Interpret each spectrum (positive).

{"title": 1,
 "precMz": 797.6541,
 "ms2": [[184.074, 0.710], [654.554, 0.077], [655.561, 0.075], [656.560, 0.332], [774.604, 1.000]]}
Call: Best ion formula, uncertain: C46H90N2O6P+. Class: Sphingolipids. RT 423 s.

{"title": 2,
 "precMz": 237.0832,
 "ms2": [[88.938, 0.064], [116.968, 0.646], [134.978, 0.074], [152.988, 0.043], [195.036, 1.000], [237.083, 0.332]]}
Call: Likely calcium adduct ion: CaC8H21O3S+. RT 432 s.

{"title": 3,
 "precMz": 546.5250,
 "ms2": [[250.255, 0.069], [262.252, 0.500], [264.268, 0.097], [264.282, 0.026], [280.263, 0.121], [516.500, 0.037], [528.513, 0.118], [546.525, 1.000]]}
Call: Composition C36H68NO2+; not identified further. This ion alone may not settle the call. RT 419 s.

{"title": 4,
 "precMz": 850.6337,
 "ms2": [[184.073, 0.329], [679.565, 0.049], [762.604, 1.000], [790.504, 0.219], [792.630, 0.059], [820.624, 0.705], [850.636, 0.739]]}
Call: Best ion formula, uncertain: C49H89NO8P+. RT 436 s.
Peaks:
850.636: C49H89NO8P+ precursor
820.624: C48H87NO7P+ (loss of CH2O)
792.630: C47H87NO6P+ (loss of C2H2O2)

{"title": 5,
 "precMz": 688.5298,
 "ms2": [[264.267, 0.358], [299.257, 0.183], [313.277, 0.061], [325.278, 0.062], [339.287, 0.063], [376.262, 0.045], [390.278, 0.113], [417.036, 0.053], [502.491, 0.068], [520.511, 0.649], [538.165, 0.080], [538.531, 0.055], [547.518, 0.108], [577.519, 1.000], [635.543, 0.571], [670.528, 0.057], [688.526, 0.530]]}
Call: Likely formula C38H74NO7P ([M+H]+, ion C38H75NO7P+). A better scan would help confirm this. RT 409 s.
Peaks:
688.526: C38H75NO7P+ precursor
577.519: C37H69O4+
520.511: C34H66NO2+
390.278: C20H41NO4P+
376.262: C19H39NO4P+

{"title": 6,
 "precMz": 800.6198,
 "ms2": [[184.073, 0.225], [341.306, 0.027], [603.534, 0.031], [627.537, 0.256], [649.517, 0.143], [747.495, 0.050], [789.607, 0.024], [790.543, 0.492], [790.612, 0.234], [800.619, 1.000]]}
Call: Best ion formula, uncertain: C45H87NO8P+. A better scan would help confirm this. RT 421 s.

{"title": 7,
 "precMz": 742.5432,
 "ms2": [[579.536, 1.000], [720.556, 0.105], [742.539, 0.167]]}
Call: Formula candidates: C48H72NO5+ (score 0.17, explains 83%); C41H77NO8P+ (score 0.11, explains 83%). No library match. RT 437 s.

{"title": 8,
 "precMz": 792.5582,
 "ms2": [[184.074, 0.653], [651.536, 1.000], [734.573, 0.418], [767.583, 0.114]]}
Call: Best ion formula, uncertain: C45H79NO8P+. A better scan would help confirm this. RT 393 s.
Peaks:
651.536: C43H71O4+

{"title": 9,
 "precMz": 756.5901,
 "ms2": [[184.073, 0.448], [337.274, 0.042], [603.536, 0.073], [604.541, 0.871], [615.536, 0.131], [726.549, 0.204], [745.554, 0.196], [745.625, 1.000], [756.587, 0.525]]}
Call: Best ion formula, uncertain: C43H83NO7P+. RT 410 s.
Peaks:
756.587: C43H83NO7P+ precursor
615.536: C40H71O4+
604.541: C35H75NO4P+
603.536: C39H71O4+
337.274: C21H37O3+

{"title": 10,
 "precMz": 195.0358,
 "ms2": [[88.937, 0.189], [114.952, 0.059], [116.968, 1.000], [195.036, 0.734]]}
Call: Likely inorganic or metal-containing ion. RT 424 s.

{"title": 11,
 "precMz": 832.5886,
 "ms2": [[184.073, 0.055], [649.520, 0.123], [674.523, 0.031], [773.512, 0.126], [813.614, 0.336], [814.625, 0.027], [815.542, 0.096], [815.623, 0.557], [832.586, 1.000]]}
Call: Best ion formula, uncertain: C46H84NNaO8P+. A better scan would help confirm this. RT 413 s.

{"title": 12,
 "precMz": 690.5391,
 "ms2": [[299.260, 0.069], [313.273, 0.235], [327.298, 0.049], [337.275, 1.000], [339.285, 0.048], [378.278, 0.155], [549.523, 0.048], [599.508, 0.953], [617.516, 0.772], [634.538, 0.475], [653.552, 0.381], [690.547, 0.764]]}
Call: Likely inorganic or metal-containing ion. RT 435 s.

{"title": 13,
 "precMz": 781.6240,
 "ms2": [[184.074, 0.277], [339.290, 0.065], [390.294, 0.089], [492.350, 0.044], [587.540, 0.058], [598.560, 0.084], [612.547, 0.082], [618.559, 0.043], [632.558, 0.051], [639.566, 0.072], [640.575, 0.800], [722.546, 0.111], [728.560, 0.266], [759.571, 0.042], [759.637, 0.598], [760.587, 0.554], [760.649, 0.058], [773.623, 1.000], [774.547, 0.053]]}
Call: Best ion formula, uncertain: C43H87N2NaO6P+. A better scan would help confirm this. RT 433 s.

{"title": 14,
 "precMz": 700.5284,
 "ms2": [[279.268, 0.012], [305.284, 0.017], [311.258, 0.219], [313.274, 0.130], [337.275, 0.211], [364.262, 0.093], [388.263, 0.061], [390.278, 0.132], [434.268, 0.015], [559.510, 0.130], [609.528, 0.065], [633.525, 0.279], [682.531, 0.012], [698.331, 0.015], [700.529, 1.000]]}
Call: Likely formula C39H74NO7P ([M+H]+, ion C39H75NO7P+). RT 399 s.
Peaks:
700.529: C39H75NO7P+ precursor
633.525: C36H74O6P+ (loss of C3HNO)
559.510: C37H67O3+
434.268: C21H41NO6P+
390.278: C20H41NO4P+
388.263: C20H39NO4P+
364.262: C18H39NO4P+
337.275: C21H37O3+
313.274: C19H37O3+
311.258: C19H35O3+
305.284: C21H37O+
279.268: C19H35O+

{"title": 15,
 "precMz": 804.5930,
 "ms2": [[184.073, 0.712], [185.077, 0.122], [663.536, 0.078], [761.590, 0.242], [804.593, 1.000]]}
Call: Best ion formula, uncertain: C47H83NO7P+. RT 400 s.
Peaks:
804.593: C47H83NO7P+ precursor
761.590: C46H82O6P+ (loss of HNCO)

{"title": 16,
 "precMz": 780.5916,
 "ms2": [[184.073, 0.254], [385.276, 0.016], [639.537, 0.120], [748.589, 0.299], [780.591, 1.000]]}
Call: Best ion formula, uncertain: C45H83NO7P+. Class: Glycerophospholipids. RT 407 s.

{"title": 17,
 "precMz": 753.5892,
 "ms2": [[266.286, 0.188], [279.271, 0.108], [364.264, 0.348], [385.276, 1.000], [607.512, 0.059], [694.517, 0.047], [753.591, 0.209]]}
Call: A weak lead: SM 36:1;O2, C41H83N2O6P, [M+Na]+. RT 392 s.
Peaks:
753.591: C41H83N2NaO6P+ precursor
694.517: C38H74NNaO6P+ (loss of C3H9N)
266.286: C18H36N+

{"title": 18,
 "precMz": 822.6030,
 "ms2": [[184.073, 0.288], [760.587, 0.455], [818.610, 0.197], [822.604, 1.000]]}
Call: Best ion formula, uncertain: C47H85NO8P+. RT 401 s.

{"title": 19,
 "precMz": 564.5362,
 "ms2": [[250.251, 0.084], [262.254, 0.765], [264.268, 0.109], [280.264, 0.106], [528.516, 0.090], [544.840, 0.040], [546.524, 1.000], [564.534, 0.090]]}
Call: A weak lead: Cer 36:2;O2, C36H69NO3, [M+H]+. RT 419 s.
Peaks:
564.534: C36H70NO3+ precursor
546.524: C36H68NO2+ (loss of H2O)
528.516: C36H66NO+ (loss of 2 H2O)
280.264: C18H34NO+
262.254: C18H32N+

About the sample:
Species: Rattus norvegicus
Preparation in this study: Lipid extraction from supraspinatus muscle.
Time: 30 days after surgery
Setting: right shoulder
Health: rotator cuff tear
Material: supraspinatus muscle
Title: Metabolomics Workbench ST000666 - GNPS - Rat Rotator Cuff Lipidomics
Tags: Metabolomics Workbench, ST000666, MS analysis
